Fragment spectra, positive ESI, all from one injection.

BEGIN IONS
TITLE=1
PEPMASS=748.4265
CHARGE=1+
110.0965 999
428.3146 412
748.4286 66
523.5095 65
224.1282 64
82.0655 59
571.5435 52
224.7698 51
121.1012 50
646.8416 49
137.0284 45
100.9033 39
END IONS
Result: Fragments with one fitting formula: 121.1012 C9H13+, 110.0965 C7H12N+, 82.0655 C5H8N+. Ranked ion formulas (unconfirmed): C40H62NO12+ (64% of fragment height). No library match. Observed at 5.9 min.

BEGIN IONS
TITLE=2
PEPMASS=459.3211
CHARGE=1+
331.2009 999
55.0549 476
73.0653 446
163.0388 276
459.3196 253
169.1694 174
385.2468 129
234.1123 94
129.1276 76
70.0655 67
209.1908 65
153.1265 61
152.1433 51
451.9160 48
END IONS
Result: Best ion formula, uncertain: C27H43N2O4+. Confidence 0.79. Observed at 6.1 min.
Assigned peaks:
- 55.0549 C4H7+
- 70.0655 C4H8N+
- 73.0653 C4H9O+
- 129.1276 C8H17O+
- 152.1433 C10H18N+
- 153.1265 C10H17O+
- 163.0388 C9H7O3+
- 169.1694 C10H21N2+
- 209.1908 C14H25O+
- 234.1123 C13H16NO3+
- 331.2009 C19H27N2O3+
- 385.2468 C23H33N2O3+
- 459.3196 C27H43N2O4+ precursor

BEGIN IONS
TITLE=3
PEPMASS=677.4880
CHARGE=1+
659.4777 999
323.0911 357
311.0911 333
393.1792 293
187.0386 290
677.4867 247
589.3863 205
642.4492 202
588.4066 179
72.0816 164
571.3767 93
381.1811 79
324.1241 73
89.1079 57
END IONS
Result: Likely formula C42H64N2O5 ([M+H]+, ion C42H65N2O5+). Class: Prenol lipids. Confidence 0.70. Observed at 7.6 min.
Assigned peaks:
- 72.0816 C4H10N+
- 89.1079 C4H13N2+
- 187.0386 C11H7O3+
- 311.0911 C18H15O5+
- 323.0911 C19H15O5+
- 381.1811 C22H25N2O4+
- 393.1792 C23H25N2O4+
- 589.3863 C38H53O5+
- 642.4492 C42H60NO4+
- 659.4777 C42H63N2O4+
- 677.4867 C42H65N2O5+ precursor

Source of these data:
Organism or sample type: Capsicum annuum
Instrument: Orbitrap Fusion
Study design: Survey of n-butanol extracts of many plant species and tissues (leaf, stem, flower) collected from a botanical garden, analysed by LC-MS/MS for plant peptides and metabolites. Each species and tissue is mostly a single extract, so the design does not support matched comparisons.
Setting: botanical garden, adult live plants
Material: stem
Study: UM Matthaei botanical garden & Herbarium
